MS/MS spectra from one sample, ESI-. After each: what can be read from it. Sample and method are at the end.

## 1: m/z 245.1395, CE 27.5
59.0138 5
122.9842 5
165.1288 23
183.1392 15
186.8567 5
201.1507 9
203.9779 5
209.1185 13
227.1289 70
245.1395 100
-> [M-H]- of C12H22O5; a weak lead is 5-hydroxydodecanedioic acid, O=C(O)CCCCCCC(O)CCCC(=O)O or something close to it.
Candidates for C12H22O5 [M-H]-, with the chance of each: 5-hydroxydodecanedioic acid, O=C(O)CCCCCCC(O)CCCC(=O)O (0.20); 6-hydroxydodecanedioic acid, O=C(O)CCCCCC(O)CCCCC(=O)O (0.16); 4-hydroxydodecanedioic acid, O=C(O)CCCCCCCC(O)CCC(=O)O (in silico) (0.06); other (0.58)
Fragment ions: 245.1395 C12H21O5- (precursor); 227.1289 C12H19O4-; 209.1185 C12H17O3-; 201.1507 C11H21O3-; 183.1392 C11H19O2-; 165.1288 C11H17O-; 59.0138 C2H3O2-

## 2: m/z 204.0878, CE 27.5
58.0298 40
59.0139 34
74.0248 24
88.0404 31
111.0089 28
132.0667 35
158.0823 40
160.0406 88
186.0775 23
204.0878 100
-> The ion is C8H14NO5-.
Fragment ions: 204.0878 C8H14NO5- (precursor); 186.0775 C8H12NO4-; 158.0823 C7H12NO3-; 132.0667 C5H10NO3-; 111.0089 C5H3O3-; 88.0404 C3H6NO2-; 74.0248 C2H4NO2-; 59.0139 C2H3O2-; 58.0298 C2H4NO-

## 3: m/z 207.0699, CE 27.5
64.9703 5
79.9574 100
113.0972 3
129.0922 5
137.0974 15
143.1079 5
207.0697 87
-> Ion formula probably C8H15O4S-.
Fragment ions: 207.0697 C8H15O4S- (precursor); 143.1079 C8H15O2-; 129.0922 C7H13O2-; 64.9703 HO2S-

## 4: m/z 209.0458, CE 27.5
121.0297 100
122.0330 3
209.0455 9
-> Tentatively 4-[(2-hydroxyethoxy)carbonyl]benzoic acid, O=C(O)c1ccc(C(=O)OCCO)cc1 (C10H10O5, [M-H]-). Class: Benzene and substituted derivatives.
Candidates for C10H10O5 [M-H]-, with the chance of each: 4-[(2-hydroxyethoxy)carbonyl]benzoic acid, O=C(O)c1ccc(C(=O)OCCO)cc1 (0.51); other (0.49)
Fragment ions: 209.0455 C10H9O5- (precursor); 121.0297 C7H5O2-

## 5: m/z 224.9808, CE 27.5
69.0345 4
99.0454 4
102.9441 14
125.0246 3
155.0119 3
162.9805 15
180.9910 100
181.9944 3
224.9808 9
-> Precursor loses CO2 to 180.9910. Tentative formulas, best first: C5H6O8P- (64% of fragment height). The first would be C5H7O8P as [M-H]-. Under C5H6O8P-: peaks explained: 180.9910 C4H6O6P-, 162.9805 C4H4O5P-. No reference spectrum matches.

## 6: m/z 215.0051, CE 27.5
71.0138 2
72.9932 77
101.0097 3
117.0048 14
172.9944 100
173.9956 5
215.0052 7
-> Precursor loses C2H2O to 172.9944. No confident formula. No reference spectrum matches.

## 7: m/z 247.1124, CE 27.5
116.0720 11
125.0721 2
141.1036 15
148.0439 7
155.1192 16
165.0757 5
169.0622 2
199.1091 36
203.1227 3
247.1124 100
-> [M-H]- of C10H20N2O3S; probably CSCCC(NC(=O)C(N)C(C)C)C(=O)O or a near isomer. Class: Carboxylic acids and derivatives.
Candidates for C10H20N2O3S [M-H]-, with the chance of each: CSCCC(NC(=O)C(N)C(C)C)C(=O)O (0.82); other (0.18)
Fragment ions: 247.1124 C10H19N2O3S- (precursor); 203.1227 C9H19N2OS-; 199.1091 C9H15N2O3-; 169.0622 C7H9N2O3-; 155.1192 C8H15N2O-; 148.0439 C5H10NO2S-; 141.1036 C7H13N2O-; 125.0721 C6H9N2O-; 116.0720 C5H10NO2-

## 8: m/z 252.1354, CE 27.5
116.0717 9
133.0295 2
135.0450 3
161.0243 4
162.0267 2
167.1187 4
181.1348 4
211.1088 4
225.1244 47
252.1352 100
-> Precursor loses HCN to 225.1244. Tentative formulas, best first: C12H18N3O3- (66% of fragment height). The first would be C12H19N3O3 as [M-H]-. Under C12H18N3O3-: main product ions: 225.1244 C11H17N2O3-, 211.1088 C10H15N2O3-, 181.1348 C10H17N2O-, 167.1187 C9H15N2O-, 135.0450 C8H7O2-, 133.0295 C8H5O2-, 116.0717 C5H10NO2-. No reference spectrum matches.

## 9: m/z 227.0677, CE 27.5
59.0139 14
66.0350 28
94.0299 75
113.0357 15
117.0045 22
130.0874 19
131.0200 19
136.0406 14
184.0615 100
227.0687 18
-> [M-H]- of C9H12N2O5; a weak lead is deoxyuridine, O=c1ccn(C2CC(O)C(CO)O2)c(=O)[nH]1 or something close to it.
Candidates for C9H12N2O5 [M-H]-, with the chance of each: deoxyuridine, O=c1ccn(C2CC(O)C(CO)O2)c(=O)[nH]1 (0.35); O=c1ccn(C2COC(CO)C2O)c(=O)[nH]1 (0.08); O=c1ccn(C2COCC(CO)O2)c(=O)[nH]1 (0.04); other (0.53)
Fragment ions: 227.0687 C9H11N2O5- (precursor); 184.0615 C8H10NO4-; 136.0406 C7H6NO2-; 113.0357 C4H5N2O2-; 94.0299 C5H4NO-; 66.0350 C4H4N-; 59.0139 C2H3O2-

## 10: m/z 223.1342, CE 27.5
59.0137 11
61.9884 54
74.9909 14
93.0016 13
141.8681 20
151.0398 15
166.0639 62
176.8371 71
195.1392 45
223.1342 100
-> Precursor loses CO to 195.1392. Small ions: 59.0137 C2H3O2-. No confident formula. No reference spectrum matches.

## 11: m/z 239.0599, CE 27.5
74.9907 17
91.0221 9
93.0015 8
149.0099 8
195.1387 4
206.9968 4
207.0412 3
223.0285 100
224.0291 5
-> Tentative formulas, best first: C8H15O6S- (62% of fragment height). The first would be C8H16O6S as [M-H]-. Under C8H15O6S-: fragments: 223.0285 C7H11O6S-, 149.0099 C4H5O6-, 93.0015 C2H5O2S-, 91.0221 C3H7OS-, 74.9907 C2H3OS-. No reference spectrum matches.

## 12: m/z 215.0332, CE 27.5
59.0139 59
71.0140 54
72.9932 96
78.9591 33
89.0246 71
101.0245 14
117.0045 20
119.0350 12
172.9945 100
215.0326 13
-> Small ions: 101.0245 C4H5O3-, 89.0246 C3H5O3-, 72.9932 C2HO3-, 71.0140 C3H3O2-, 59.0139 C2H3O2-. Often a marker: 89.0246 (lactate); isomers are possible. No confident formula. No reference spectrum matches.

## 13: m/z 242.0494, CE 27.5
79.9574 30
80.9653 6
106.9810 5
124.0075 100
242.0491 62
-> [M-H]- of C10H13NO4S, probably phenylacetyltaurine, O=C(Cc1ccccc1)NCCS(=O)(=O)O. Class: Benzene and substituted derivatives.
Candidates for C10H13NO4S [M-H]-, with the chance of each: phenylacetyltaurine, O=C(Cc1ccccc1)NCCS(=O)(=O)O (0.72); other (0.28)
Fragment ions: 242.0491 C10H12NO4S- (precursor); 124.0075 C2H6NO3S- taurine; 106.9810 C2H3O3S-; 80.9653 HO3S-

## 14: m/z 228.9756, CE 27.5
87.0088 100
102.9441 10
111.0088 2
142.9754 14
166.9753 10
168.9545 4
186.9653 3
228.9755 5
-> Precursor loses C3H2O3 to 142.9754. Tentative formulas, best first: C4H6O9P- (84% of fragment height). The first would be C4H7O9P as [M-H]-. Under C4H6O9P-: fragments: 166.9753 C3H4O6P-, 142.9754 CH4O6P-, 87.0088 C3H3O3-. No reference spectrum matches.

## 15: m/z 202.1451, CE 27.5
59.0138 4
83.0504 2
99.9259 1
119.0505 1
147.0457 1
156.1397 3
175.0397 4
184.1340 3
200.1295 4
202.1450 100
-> The ion is C10H20NO3-.

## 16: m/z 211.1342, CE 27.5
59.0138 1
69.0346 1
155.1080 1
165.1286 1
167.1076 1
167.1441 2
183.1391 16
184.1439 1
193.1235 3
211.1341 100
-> Likely the lipid FA 12:2;O (C12H20O3, [M-H]-).
Fragment ions: 211.1341 C12H19O3- (precursor); 193.1235 C12H17O2-; 183.1391 C11H19O2-; 167.1441 C11H19O-; 167.1076 C10H15O2-; 165.1286 C11H17O-; 155.1080 C9H15O2-; 69.0346 C4H5O-

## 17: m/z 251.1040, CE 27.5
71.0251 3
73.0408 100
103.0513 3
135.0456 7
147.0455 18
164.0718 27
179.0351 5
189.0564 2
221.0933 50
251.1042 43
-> [M-H]- of C12H16N2O4; probably Ser-phe, NC(CO)C(=O)NC(Cc1ccccc1)C(=O)O or a near isomer.
Candidates for C12H16N2O4 [M-H]-, with the chance of each: Ser-phe, NC(CO)C(=O)NC(Cc1ccccc1)C(=O)O (0.89); other (0.11)
Fragment ions: 251.1042 C12H15N2O4- (precursor); 221.0933 C11H13N2O3-; 179.0351 C9H7O4-; 164.0718 C9H10NO2-; 147.0455 C9H7O2-; 135.0456 C8H7O2-; 73.0408 C2H5N2O-

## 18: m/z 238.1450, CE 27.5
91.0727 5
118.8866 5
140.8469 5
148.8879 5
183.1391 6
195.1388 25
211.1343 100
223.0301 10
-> Ion formula probably C13H20NO3-.
Fragment ions: 211.1343 C12H19O3-; 195.1388 C12H19O2-; 183.1391 C11H19O2-

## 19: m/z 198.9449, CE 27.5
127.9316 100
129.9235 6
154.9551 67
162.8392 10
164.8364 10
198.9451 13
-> Likely inorganic or metal-containing ion.

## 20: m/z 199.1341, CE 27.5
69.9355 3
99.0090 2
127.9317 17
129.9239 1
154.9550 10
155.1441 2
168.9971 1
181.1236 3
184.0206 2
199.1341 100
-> The ion is C11H19O3-.

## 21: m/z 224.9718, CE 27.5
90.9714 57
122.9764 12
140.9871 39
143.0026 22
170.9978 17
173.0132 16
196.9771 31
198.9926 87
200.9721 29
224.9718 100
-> Precursor loses CO to 196.9771. No confident formula. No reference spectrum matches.

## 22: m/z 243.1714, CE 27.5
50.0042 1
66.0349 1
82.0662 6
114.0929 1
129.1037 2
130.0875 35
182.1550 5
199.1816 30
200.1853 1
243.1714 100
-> Likely formula C12H24N2O3 ([M-H]-, ion C12H23N2O3-). Class: Carboxylic acids and derivatives.
Candidates for C12H24N2O3 [M-H]-, with the chance of each: Leucylleucine, CC(C)CC(N)C(=O)NC(CC(C)C)C(=O)O (0.30); H-Leu-Ile-OH, CCC(C)C(NC(=O)C(N)CC(C)C)C(=O)O (0.13); H-Ile-Leu-OH, CCC(C)C(N)C(=O)NC(CC(C)C)C(=O)O (0.05); Isoleucylisoleucine, CCC(C)C(N)C(=O)NC(C(=O)O)C(C)CC (0.04); other (0.48)
Fragment ions: 243.1714 C12H23N2O3- (precursor); 199.1816 C11H23N2O-; 182.1550 C11H20NO-; 130.0875 C6H12NO2-; 129.1037 C6H13N2O-; 82.0662 C5H8N-

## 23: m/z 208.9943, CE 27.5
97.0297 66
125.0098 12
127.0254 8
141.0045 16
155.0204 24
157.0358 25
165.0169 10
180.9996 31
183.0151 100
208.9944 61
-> Precursor loses CO to 180.9996. No confident formula. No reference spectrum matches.

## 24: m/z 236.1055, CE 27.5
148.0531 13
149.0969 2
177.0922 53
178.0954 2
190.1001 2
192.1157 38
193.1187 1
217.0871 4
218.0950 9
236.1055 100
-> Precursor loses H2O to 218.0950, CO2 to 192.1157. No confident formula. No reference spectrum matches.

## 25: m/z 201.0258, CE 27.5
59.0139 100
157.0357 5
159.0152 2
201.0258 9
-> Tentative formulas, best first: C5H13O4S2- (54% of fragment height). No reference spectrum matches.

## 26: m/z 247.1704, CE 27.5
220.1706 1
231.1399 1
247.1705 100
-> Likely formula C16H24O2 ([M-H]-, ion C16H23O2-).

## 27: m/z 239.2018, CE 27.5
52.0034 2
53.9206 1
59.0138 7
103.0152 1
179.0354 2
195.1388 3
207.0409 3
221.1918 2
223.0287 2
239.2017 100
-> The ion is C15H27O2-.

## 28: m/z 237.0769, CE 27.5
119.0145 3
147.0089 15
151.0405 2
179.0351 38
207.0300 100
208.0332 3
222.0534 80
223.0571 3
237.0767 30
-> [M-H]- of C12H14O5; probably Methyl sinapate, COC(=O)C=Cc1cc(OC)c(O)c(OC)c1 or a near isomer.
Candidates for C12H14O5 [M-H]-, with the chance of each: Methyl sinapate, COC(=O)C=Cc1cc(OC)c(O)c(OC)c1 (0.35); other (0.65)
Fragment ions: 237.0767 C12H13O5- (precursor); 222.0534 C11H10O5-•; 207.0300 C10H7O5-; 179.0351 C9H7O4-

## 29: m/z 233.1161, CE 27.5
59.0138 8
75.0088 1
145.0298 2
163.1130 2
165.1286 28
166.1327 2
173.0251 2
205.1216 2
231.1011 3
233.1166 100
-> Small ions: 165.1286 C11H17O-, 163.1130 C11H15O-, 59.0138 C2H3O2-. No confident formula. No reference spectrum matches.

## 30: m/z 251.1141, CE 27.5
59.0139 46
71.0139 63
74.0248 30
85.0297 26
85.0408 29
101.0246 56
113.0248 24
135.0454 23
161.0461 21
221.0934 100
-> Ion formula probably C10H19O7-.
Candidates for C10H20O7 [M-H]-, with the chance of each: 2,3-Butanediol glucoside, CC(O)C(C)OC1OC(CO)C(O)C(O)C1O (0.14); 2-(3-hydroxybutoxy)-6-(hydroxymethyl)oxane-3,4,5-triol, CC(O)CCOC1OC(CO)C(O)C(O)C1O (0.06); other (0.80)
Fragment ions: 161.0461 C6H9O5-; 135.0454 C8H7O2-; 113.0248 C5H5O3-; 101.0246 C4H5O3-; 85.0297 C4H5O2-; 71.0139 C3H3O2-; 59.0139 C2H3O2-

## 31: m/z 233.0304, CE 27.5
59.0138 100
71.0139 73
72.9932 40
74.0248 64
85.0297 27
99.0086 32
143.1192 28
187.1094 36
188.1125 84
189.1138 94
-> Likely formula C8H10O8 ([M-H]-, ion C8H9O8-).

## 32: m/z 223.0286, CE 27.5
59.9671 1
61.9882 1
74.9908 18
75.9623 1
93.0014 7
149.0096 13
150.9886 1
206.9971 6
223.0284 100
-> Tentative formulas, best first: C7H11O6S- (85% of fragment height). The first would be C7H12O6S as [M-H]-. Under C7H11O6S-: fragment formulas: 206.9971 C6H7O6S-, 149.0096 C4H5O6-, 93.0014 C2H5O2S-, 74.9908 C2H3OS-. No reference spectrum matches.

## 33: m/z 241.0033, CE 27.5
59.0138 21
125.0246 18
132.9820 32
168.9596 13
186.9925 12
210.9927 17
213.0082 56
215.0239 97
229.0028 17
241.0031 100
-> Precursor loses CO to 213.0082, CH2O to 210.9927. Small ions: 125.0246 C6H5O3-, 59.0138 C2H3O2-. No confident formula. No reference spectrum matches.

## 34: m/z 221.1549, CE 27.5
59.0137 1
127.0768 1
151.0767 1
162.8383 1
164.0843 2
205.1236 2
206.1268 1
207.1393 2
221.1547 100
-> Tentatively 2,5-Di-tert-butylhydroquinone, CC(C)(C)c1cc(O)c(C(C)(C)C)cc1O (C14H22O2, [M-H]-). Class: Benzene and substituted derivatives.
Candidates for C14H22O2 [M-H]-, with the chance of each: 2,5-Di-tert-butylhydroquinone, CC(C)(C)c1cc(O)c(C(C)(C)C)cc1O (0.70); 2,6-Di-tert-butylhydroquinone, CC(C)(C)c1cc(O)cc(C(C)(C)C)c1O (0.06); other (0.24)
Fragment ions: 221.1547 C14H21O2- (precursor); 207.1393 C13H19O2-; 205.1236 C13H17O2-; 164.0843 C10H12O2-•; 151.0767 C9H11O2-; 127.0768 C7H11O2-; 59.0137 C2H3O2-
